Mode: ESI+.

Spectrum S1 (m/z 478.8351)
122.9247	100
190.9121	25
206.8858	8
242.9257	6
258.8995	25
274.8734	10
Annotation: Likely inorganic or metal-containing ion. Confidence 0.80. tR 107 s.

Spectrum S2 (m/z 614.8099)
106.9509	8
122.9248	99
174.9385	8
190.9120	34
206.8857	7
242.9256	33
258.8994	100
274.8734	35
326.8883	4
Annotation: Likely inorganic or metal-containing ion. Confidence 0.80. tR 107 s.

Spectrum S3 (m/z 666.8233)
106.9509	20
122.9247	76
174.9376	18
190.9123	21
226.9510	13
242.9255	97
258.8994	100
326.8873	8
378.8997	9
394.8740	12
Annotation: Likely inorganic or metal-containing ion. Confidence 0.80. tR 107 s.

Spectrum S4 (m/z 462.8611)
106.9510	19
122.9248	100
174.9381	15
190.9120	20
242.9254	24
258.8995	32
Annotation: Likely inorganic or metal-containing ion. Confidence 0.80. tR 107 s.

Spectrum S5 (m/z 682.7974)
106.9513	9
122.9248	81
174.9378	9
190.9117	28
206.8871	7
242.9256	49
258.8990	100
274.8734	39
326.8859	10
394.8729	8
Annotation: Likely inorganic or metal-containing ion. Confidence 0.80. tR 107 s.

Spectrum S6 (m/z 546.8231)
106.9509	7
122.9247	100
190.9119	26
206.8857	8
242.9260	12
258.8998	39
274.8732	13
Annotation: Likely inorganic or metal-containing ion. Confidence 0.80. tR 107 s.

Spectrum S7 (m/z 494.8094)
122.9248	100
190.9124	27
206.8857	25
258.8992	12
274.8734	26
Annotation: Likely inorganic or metal-containing ion. Confidence 0.80. tR 107 s.

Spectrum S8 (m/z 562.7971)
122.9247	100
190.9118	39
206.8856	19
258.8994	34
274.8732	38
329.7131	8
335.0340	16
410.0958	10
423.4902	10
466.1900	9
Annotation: Likely inorganic or metal-containing ion. Confidence 0.80. tR 108 s.

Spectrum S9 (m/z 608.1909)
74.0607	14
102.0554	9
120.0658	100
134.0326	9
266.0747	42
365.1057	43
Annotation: Fragments with one fitting formula: 120.0658 C4H10NO3+, 102.0554 C4H8NO2+, 74.0607 C3H8NO+. No confident formula. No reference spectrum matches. tR 110 s.

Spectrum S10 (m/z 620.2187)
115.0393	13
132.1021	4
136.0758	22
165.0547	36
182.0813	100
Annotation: Best ion formula, uncertain: C26H38NO16+. This scan alone may not settle the call. Confidence 0.84. tR 116 s.
Peak assignments: 115.0393 C5H7O3+; 165.0547 C9H9O3+; 182.0813 C9H12NO3+

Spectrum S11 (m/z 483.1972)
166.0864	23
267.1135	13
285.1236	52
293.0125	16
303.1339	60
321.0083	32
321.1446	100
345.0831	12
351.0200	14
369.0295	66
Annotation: C22H31N2O10+; most likely C22H30N2O10 as [M+H]+. No structure assigned. Confidence 0.81. tR 116 s.
Peak assignments: 166.0864 C9H12NO2+; 285.1236 C16H17N2O3+; 303.1339 C16H19N2O4+; 321.1446 C16H21N2O5+; 345.0831 C14H17O10+

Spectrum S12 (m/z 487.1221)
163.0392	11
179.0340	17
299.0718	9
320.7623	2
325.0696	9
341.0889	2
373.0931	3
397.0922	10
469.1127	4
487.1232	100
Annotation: Best ion formula, uncertain: C22H24NaO11+. Confidence 0.82. tR 117 s.
Peak assignments: 163.0392 C9H7O3+; 179.0340 C9H7O4+; 299.0718 C20H11O3+; 325.0696 C16H14NaO6+; 373.0931 C19H17O8+; 397.0922 C21H17O8+ loss of CH7NaO3; 469.1127 C22H22NaO10+ loss of H2O; 487.1232 C22H24NaO11+ precursor

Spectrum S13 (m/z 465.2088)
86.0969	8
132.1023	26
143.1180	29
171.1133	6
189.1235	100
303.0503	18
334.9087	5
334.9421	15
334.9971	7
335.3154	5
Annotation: Best ion formula, uncertain: C19H33N2O11+. Confidence 0.61. tR 121 s.
Peak assignments: 86.0969 C5H12N+; 132.1023 C6H14NO2+; 143.1180 C7H15N2O+; 171.1133 C8H15N2O2+; 189.1235 C8H17N2O3+

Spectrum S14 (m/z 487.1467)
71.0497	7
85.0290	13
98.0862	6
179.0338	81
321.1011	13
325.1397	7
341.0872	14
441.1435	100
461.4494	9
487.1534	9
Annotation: Fragments with one fitting formula: 85.0290 C4H5O2+, 71.0497 C4H7O+. No confident formula. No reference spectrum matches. tR 207 s.

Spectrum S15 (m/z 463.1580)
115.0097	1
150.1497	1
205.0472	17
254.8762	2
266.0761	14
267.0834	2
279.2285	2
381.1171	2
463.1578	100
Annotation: [M+Na]+ of C21H28O10; best candidate, uncertain: COc1cc(C(O)C(CO)Oc2c(OC)cc(C(O)C(O)CO)cc2OC)ccc1O. Confidence 0.59. tR 212 s.
Peak assignments: 205.0472 C9H10NaO4+; 266.0761 C11H15NaO6+•; 381.1171 C16H22NaO9+ loss of C5H6O; 463.1578 C21H28NaO10+ precursor
Possible structures for C21H28O10 [M+Na]+ (probability): COc1cc(C(O)C(CO)Oc2c(OC)cc(C(O)C(O)CO)cc2OC)ccc1O: 0.59; other: 0.41

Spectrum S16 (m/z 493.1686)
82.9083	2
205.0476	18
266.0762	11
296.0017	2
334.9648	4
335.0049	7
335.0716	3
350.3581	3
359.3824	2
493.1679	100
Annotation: Ion formula C22H30NaO11+; adduct and structure open. This scan alone may not settle the call. tR 213 s.

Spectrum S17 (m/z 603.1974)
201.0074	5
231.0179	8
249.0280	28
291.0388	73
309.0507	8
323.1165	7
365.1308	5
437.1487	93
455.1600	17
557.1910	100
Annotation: Mass differences fit CH2O2 to 557.1910. Tentative formulas, best first: C24H35N4O12S+ 0.29. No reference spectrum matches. tR 229 s.

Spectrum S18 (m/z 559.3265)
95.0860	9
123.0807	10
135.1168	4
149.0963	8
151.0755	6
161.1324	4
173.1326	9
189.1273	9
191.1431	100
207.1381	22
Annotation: Best ion formula, uncertain: C32H47O8+. Confidence 0.83. tR 235 s.
Peak assignments: 95.0860 C7H11+; 123.0807 C8H11O+; 135.1168 C10H15+; 149.0963 C10H13O+; 151.0755 C9H11O2+; 161.1324 C12H17+; 173.1326 C13H17+; 189.1273 C13H17O+; 191.1431 C13H19O+; 207.1381 C13H19O2+

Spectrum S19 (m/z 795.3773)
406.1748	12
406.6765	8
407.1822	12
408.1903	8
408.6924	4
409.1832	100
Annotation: Best ion formula, uncertain: C38H60NaO16+. This scan alone may not settle the call. Confidence 0.70. tR 237 s.
Peak assignments: 409.1832 C19H30NaO8+

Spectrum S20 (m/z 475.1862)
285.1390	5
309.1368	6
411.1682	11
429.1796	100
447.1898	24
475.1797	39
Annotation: No confident formula. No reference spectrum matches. tR 244 s.

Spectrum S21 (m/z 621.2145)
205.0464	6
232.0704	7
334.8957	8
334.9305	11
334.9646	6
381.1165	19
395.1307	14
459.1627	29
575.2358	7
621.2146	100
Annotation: Best ion formula, uncertain: C28H38NaO14+. This scan alone may not settle the call. Confidence 0.83. tR 248 s.
Peak assignments: 232.0704 C11H13NaO4+•; 381.1165 C16H22NaO9+; 395.1307 C17H24NaO9+; 459.1627 C22H28NaO9+; 621.2146 C28H38NaO14+ precursor
Possible structures for C28H38O14 [M+Na]+ (probability): COc1cc(C(O)C(CO)Oc2c(OC)cc(C=CCOC3OC(CO)C(O)C(O)C3O)cc2OC)cc(OC)c1O: 0.21; other: 0.79

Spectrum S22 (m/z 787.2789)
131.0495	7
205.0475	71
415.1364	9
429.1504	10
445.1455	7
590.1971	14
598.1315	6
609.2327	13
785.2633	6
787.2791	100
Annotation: C37H48NaO17+; most likely C37H48O17 as [M+Na]+. No structure assigned. This scan alone may not settle the call. Confidence 0.86. tR 250 s.
Peak assignments: 131.0495 C9H7O+; 205.0475 C9H10NaO4+; 415.1364 C20H24NaO8+; 429.1504 C30H21O3+; 590.1971 C27H35NaO13+•; 787.2791 C37H48NaO17+ precursor

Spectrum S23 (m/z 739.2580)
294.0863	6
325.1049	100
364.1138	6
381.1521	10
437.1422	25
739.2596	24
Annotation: Tentative formulas, best first: C36H44NaO15+ 0.58. The first would be C36H44O15 as [M+Na]+. Under C36H44NaO15+: main product ions: 437.1422 C19H26NaO10+, 381.1521 C17H26NaO8+, 325.1049 C17H18NaO5+. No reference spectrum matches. tR 255 s.

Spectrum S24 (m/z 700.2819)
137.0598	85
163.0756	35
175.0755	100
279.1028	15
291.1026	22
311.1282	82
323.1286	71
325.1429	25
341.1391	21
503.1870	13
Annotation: Tentatively COc1cc(C2Oc3c(OC)cc(C=CCOC4OC(CO)C(O)C(O)C4O)cc3C2CO)ccc1OC1OC(CO)C(O)C(O)C1O or a related isomer (C32H42O16, [M+NH4]+). Class: 2-arylbenzofuran flavonoids. Confidence 0.52. tR 256 s.
Peak assignments: 137.0598 C8H9O2+; 163.0756 C10H11O2+; 175.0755 C11H11O2+; 279.1028 C18H15O3+; 291.1026 C19H15O3+; 311.1282 C19H19O4+; 323.1286 C20H19O4+; 341.1391 C20H21O5+

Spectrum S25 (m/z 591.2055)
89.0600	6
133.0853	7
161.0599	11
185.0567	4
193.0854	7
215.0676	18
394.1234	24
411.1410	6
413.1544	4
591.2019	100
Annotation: Mass differences fit C6H12O6 to 411.1410. Fragments with one fitting formula: 89.0600 C4H9O2+. No confident formula. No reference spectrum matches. tR 256 s.

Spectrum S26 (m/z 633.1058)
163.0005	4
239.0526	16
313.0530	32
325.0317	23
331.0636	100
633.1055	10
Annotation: Tentatively O=C(O)C1OC(Oc2c(-c3ccc(O)c(O)c3)oc3cc(O)cc(O)c3c2=O)C(OC2OCC(O)C(O)C2O)C(O)C1O or a related isomer (C26H26O17, [M+Na]+). Class: Flavonoids. Confidence 0.51. tR 258 s.
Peak assignments: 163.0005 C6H4NaO4+; 239.0526 C9H12NaO6+; 313.0530 C11H14NaO9+; 325.0317 C15H10NaO7+; 331.0636 C11H16NaO10+; 633.1055 C26H26NaO17+ precursor
Possible structures for C26H26O17 [M+Na]+ (probability): O=C(O)C1OC(Oc2c(-c3ccc(O)c(O)c3)oc3cc(O)cc(O)c3c2=O)C(OC2OCC(O)(CO)C2O)C(O)C1O: 0.13; O=C(O)C1OC(Oc2c(-c3ccc(O)c(O)c3)oc3cc(O)cc(O)c3c2=O)C(OC2OCC(O)C(O)C2O)C(O)C1O: 0.10; other: 0.77

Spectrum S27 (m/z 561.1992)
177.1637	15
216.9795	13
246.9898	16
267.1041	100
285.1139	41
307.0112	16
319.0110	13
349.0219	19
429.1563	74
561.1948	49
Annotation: Mass differences fit C5H8O4 to 429.1563. No confident formula. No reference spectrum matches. tR 265 s.

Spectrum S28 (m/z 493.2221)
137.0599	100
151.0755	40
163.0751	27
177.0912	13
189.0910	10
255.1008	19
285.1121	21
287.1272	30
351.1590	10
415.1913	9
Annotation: Best ion formula, uncertain: C29H33O7+. Confidence 0.81. tR 284 s.
Peak assignments: 137.0599 C8H9O2+; 151.0755 C9H11O2+; 163.0751 C10H11O2+; 177.0912 C11H13O2+; 189.0910 C12H13O2+; 285.1121 C17H17O4+; 351.1590 C22H23O4+; 415.1913 C27H27O4+ loss of C2H6O3

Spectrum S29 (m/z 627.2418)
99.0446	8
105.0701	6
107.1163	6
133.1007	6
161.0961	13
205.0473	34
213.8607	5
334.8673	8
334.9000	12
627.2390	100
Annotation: Best ion formula, uncertain: C31H40NaO12+. Confidence 0.80. tR 291 s.
Peak assignments: 99.0446 C5H7O2+; 105.0701 C8H9+; 133.1007 C10H13+; 161.0961 C11H13O+; 205.0473 C9H10NaO4+; 627.2390 C31H40NaO12+ precursor

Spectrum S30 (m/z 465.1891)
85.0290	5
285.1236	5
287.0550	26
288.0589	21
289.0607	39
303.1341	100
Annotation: Best ion formula, uncertain: C22H29N2O9+. This scan alone may not settle the call. Confidence 0.66. tR 293 s.
Peak assignments: 85.0290 C4H5O2+; 285.1236 C16H17N2O3+; 287.0550 C15H11O6+; 288.0589 C10H12N2O8+•; 303.1341 C16H19N2O4+

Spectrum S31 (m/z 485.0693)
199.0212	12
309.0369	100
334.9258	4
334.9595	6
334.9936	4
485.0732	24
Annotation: Tentatively Kaempferol 3-glucuronide, O=C(O)C1OC(Oc2c(-c3ccc(O)cc3)oc3cc(O)cc(O)c3c2=O)C(O)C(O)C1O or a related isomer (C21H18O12, [M+Na]+). This scan alone may not settle the call. Confidence 0.57. tR 294 s.
Peak assignments: 199.0212 C6H8NaO6+; 309.0369 C15H10NaO6+; 485.0732 C21H18NaO12+ precursor

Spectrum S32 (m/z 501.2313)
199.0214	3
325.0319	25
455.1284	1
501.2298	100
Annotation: Best ion formula, uncertain: C22H38NaO11+. This scan alone may not settle the call. tR 296 s.

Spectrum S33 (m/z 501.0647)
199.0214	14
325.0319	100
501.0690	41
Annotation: [M+Na]+ of C21H18O13; probably Quercetin-3-O-glucuronide, O=C(O)C1OC(Oc2c(-c3ccc(O)c(O)c3)oc3cc(O)cc(O)c3c2=O)C(O)C(O)C1O or a near isomer. Class: Flavonoids. Confidence 0.83. tR 296 s.
Peak assignments: 199.0214 C6H8NaO6+; 325.0319 C15H10NaO7+; 501.0690 C21H18NaO13+ precursor
Possible structures for C21H18O13 [M+Na]+ (probability): Quercetin-3-O-glucuronide, O=C(O)C1OC(Oc2c(-c3ccc(O)c(O)c3)oc3cc(O)cc(O)c3c2=O)C(O)C(O)C1O: 0.83; other: 0.17

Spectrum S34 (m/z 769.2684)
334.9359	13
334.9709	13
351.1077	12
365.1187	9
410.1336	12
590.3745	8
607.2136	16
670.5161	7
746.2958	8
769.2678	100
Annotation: Best ion formula, uncertain: C37H46NaO16+. tR 297 s.

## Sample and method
Sample origin: Anemone
Acquired on: Orbitrap Fusion
Setting: botanical garden, adult live plants
Material: leaf
Project: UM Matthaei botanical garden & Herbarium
Tags: Plant peptides
